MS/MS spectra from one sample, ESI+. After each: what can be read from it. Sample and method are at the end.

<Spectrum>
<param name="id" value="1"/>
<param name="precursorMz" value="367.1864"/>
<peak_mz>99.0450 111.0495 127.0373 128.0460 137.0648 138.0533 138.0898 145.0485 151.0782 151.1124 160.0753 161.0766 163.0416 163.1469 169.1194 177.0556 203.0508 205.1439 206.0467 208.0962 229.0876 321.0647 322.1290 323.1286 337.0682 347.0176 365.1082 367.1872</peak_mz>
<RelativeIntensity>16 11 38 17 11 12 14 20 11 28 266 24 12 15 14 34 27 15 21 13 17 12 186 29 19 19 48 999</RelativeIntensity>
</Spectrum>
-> Tentative composition C18H27N2O6+. RT 0.7 min.
Ranked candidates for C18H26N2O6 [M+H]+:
13% CN(C)CCc1c[nH]c2ccc(OC3OC(CO)C(O)C(O)C3O)cc12
5% COc1ccc2c(c1)c(CN(C)C)cn2C1OC(CO)C(O)C(O)C1O (in silico)
82% not listed
Annotated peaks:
367.1872 precursor
322.1290 C16H20NO6+ (C2H7N lost)
208.0962 C11H14NO3+
205.1439 C10H21O4+
163.1469 C12H19+
160.0753 C10H10NO+
151.1124 C10H15O+
145.0485 C6H9O4+

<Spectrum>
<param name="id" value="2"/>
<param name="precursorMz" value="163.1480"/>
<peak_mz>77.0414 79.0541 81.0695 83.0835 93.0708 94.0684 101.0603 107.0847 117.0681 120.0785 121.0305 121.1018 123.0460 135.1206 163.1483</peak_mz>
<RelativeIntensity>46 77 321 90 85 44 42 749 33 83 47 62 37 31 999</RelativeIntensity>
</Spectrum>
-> Composition C12H19+; not identified further. This scan alone may not settle the call. RT 0.7 min.
Annotated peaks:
163.1483 precursor
121.1018 C9H13+ (C3H6 lost)
107.0847 C8H11+ (C4H8 lost)
81.0695 C6H9+ (C6H10 lost)
79.0541 C6H7+ (C6H12 lost)

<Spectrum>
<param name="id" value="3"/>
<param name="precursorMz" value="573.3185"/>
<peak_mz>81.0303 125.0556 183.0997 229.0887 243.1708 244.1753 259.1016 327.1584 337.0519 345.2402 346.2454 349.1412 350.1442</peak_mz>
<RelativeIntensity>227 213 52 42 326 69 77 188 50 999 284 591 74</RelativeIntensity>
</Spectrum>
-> Tentative composition C34H46NaO6+. RT 0.7 min.
Annotated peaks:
349.1412 C20H22NaO4+
345.2402 C20H34NaO3+
327.1584 C20H23O4+
243.1708 C15H24NaO+
183.0997 C8H16NaO3+
81.0303 C3H6NaO+

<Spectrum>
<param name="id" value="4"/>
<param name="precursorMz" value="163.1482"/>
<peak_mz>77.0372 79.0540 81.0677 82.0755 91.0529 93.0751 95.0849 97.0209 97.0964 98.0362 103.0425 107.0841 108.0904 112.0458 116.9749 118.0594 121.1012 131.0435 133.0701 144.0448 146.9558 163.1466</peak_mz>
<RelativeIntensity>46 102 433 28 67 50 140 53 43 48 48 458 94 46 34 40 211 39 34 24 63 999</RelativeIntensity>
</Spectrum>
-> Composition C12H19+; not identified further. This scan alone may not settle the call. RT 0.7 min.

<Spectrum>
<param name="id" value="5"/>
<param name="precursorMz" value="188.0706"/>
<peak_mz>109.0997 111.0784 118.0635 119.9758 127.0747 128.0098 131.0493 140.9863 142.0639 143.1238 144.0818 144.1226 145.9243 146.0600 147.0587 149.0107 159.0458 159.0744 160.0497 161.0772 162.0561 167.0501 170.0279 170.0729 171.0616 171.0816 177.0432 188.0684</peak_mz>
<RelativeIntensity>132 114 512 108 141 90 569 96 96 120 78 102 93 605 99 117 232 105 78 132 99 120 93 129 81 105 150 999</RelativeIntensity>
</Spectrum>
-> Losses from the precursor: C2H2O to 146.0600, CH2O2 to 142.0639. No confident formula. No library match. RT 0.7 min.

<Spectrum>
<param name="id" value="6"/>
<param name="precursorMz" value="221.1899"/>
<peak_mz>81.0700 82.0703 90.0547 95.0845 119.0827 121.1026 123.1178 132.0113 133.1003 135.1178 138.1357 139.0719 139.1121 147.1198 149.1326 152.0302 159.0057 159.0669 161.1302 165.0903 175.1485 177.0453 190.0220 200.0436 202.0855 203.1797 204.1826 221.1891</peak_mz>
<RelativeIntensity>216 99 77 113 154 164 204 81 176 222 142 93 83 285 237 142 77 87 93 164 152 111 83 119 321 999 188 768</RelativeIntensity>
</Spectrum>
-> Composition C15H25O+; not identified further. RT 0.7 min.

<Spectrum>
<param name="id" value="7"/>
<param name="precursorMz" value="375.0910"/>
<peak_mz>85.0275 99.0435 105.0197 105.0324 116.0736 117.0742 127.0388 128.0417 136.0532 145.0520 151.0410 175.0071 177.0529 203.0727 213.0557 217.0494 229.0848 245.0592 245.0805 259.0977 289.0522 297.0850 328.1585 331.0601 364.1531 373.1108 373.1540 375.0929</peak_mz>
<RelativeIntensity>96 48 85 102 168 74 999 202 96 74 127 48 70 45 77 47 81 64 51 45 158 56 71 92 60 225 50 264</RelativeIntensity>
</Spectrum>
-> Tentative composition C15H19O11+. This scan alone may not settle the call. RT 0.7 min.
Annotated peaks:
375.0929 precursor
245.0805 C14H13O4+
229.0848 C14H13O3+
217.0494 C12H9O4+
127.0388 C6H7O3+
105.0324 C7H5O+
99.0435 C5H7O2+
85.0275 C4H5O2+

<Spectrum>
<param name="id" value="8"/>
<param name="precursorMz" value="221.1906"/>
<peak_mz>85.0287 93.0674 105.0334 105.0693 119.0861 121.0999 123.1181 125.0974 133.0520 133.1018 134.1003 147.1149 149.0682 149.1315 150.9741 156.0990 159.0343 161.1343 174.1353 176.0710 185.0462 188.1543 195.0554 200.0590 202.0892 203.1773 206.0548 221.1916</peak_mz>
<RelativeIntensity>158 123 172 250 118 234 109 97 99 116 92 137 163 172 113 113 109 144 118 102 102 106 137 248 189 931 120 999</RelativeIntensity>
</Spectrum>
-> Fragments with one fitting formula: 149.1315 C11H17+, 105.0693 C8H9+. No confident formula. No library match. RT 0.8 min.

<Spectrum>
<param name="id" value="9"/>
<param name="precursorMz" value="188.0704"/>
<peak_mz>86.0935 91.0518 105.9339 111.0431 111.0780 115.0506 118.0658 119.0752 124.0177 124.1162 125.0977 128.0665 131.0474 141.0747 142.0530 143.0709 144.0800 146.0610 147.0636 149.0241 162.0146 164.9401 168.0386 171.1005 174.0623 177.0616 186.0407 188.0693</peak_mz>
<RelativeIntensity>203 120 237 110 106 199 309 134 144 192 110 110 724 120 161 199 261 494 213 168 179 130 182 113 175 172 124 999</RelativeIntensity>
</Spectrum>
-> Tentative composition C11H10NO2+. Much of the strong signal is not assigned to this ion. RT 0.8 min.

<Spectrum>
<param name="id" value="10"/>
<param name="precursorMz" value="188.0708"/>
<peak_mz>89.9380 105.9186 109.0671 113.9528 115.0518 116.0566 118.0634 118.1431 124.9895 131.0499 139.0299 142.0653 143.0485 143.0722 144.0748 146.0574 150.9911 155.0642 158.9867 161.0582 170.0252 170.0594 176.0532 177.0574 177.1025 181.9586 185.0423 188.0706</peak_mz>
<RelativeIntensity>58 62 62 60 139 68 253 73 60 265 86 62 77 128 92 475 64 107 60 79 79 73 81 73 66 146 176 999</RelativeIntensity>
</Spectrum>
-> Composition C11H10NO2+; not identified further. RT 0.8 min.

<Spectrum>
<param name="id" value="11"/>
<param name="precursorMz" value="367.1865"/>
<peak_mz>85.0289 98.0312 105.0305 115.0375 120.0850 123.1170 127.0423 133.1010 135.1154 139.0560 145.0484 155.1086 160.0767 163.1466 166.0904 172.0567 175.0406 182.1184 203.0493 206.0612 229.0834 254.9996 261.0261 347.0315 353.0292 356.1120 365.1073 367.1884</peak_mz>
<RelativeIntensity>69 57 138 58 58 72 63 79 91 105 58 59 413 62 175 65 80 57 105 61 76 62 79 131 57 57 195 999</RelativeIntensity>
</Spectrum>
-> Fragments with one fitting formula: 133.1010 C10H13+, 123.1170 C9H15+, 85.0289 C4H5O2+. No confident formula. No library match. RT 0.8 min.

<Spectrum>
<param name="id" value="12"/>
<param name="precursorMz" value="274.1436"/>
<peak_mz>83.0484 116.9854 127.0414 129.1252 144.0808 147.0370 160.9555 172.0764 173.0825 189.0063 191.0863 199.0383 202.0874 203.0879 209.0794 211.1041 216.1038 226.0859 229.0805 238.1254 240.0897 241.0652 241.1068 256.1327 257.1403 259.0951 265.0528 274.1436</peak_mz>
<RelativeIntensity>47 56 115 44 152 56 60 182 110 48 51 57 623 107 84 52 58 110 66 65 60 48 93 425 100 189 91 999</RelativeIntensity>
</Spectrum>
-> Tentative composition C16H20NO3+. RT 0.8 min.

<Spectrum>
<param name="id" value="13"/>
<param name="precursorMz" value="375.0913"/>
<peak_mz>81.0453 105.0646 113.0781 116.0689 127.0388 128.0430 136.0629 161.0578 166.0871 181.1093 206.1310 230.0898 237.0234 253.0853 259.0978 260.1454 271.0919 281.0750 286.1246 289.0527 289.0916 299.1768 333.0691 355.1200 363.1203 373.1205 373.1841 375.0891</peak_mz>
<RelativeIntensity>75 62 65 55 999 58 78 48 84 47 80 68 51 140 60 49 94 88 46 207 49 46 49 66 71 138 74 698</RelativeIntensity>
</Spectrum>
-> Fragments with one fitting formula: 127.0388 C6H7O3+. Candidate ion formulas, none certain: C14H14F3N4O5+ (score 0.13, explains 70%). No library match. RT 0.8 min.

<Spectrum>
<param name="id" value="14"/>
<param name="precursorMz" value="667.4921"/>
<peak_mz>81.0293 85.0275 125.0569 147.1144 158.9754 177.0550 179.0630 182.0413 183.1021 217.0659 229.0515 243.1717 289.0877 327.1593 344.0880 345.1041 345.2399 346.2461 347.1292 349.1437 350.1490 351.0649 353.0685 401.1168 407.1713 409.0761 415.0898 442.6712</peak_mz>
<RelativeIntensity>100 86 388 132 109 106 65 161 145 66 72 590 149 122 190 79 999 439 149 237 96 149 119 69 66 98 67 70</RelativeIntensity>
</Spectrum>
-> Tentative composition C40H68NaO6+. This scan alone may not settle the call. RT 0.8 min.
Annotated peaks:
345.2399 C20H34NaO3+
327.1593 C20H23O4+
243.1717 C15H24NaO+
183.1021 C10H15O3+
177.0550 C10H9O3+
125.0569 C5H10NaO2+
85.0275 C4H5O2+

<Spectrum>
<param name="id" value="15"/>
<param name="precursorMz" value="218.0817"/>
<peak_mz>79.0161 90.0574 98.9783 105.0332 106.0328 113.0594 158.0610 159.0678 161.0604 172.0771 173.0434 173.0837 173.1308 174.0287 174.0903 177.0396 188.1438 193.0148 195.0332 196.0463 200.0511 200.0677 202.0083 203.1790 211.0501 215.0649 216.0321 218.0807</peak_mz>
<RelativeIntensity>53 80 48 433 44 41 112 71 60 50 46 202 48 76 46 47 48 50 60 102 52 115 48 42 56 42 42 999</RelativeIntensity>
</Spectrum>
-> Composition C12H12NO3+; not identified further. This scan alone may not settle the call. RT 0.8 min.

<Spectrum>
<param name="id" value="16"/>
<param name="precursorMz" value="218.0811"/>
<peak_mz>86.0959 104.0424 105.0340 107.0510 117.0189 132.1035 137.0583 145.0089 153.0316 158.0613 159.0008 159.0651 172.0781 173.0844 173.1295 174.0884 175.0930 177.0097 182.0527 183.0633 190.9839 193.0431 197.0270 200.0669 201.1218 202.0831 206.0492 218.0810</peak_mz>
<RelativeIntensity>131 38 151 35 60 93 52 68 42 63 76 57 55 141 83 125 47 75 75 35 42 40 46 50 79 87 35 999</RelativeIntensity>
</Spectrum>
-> Tentative composition C12H12NO3+. RT 0.8 min.

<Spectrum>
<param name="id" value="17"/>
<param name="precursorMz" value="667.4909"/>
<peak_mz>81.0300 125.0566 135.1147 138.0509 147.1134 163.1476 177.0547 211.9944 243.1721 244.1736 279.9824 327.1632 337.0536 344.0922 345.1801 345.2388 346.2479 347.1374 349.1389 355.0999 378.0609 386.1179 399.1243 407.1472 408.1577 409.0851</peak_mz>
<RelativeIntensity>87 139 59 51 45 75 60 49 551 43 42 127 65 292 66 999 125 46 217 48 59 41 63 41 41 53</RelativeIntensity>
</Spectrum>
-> Tentative composition C40H68NaO6+. RT 0.8 min.
Annotated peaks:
345.2388 C20H34NaO3+
243.1721 C15H24NaO+
177.0547 C10H9O3+
163.1476 C12H19+
125.0566 C5H10NaO2+
81.0300 C3H6NaO+

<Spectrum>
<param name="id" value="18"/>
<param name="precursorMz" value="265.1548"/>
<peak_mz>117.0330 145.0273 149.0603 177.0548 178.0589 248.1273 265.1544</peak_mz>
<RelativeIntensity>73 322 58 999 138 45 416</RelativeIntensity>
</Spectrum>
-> C14H21N2O3+; most likely C14H20N2O3 as [M+H]+. No structure assigned. This scan alone may not settle the call. RT 0.9 min.
Ranked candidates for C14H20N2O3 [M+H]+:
28% Feruloylputrescine, COc1cc(C=CC(=O)NCCCCN)ccc1O
7% COc1ccc(C=CC(=O)NCCCCN)cc1O
65% not listed
Annotated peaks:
265.1544 precursor
248.1273 C14H18NO3+ (NH3 lost)
177.0548 C10H9O3+ (C4H12N2 lost)
149.0603 C9H9O2+
145.0273 C9H5O2+
117.0330 C8H5O+

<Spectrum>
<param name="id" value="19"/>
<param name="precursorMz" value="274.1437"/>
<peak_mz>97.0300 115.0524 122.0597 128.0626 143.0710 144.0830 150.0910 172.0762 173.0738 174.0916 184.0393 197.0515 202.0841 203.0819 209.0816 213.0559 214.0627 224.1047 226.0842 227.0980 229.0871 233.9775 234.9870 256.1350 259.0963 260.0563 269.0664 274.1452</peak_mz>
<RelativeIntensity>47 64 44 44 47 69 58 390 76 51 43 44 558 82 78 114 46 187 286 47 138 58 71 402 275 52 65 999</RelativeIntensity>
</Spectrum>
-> Fragments with one fitting formula: 150.0910 C9H12NO+, 122.0597 C7H8NO+. No confident formula. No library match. RT 0.9 min.

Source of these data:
Sample origin: Citrus sinensis
Instrument: maXis 4G
Preparation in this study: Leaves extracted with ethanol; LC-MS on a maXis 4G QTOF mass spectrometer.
Method: maXis 4G LC-MS
Extract: ethanol
Material: leaf
Dataset: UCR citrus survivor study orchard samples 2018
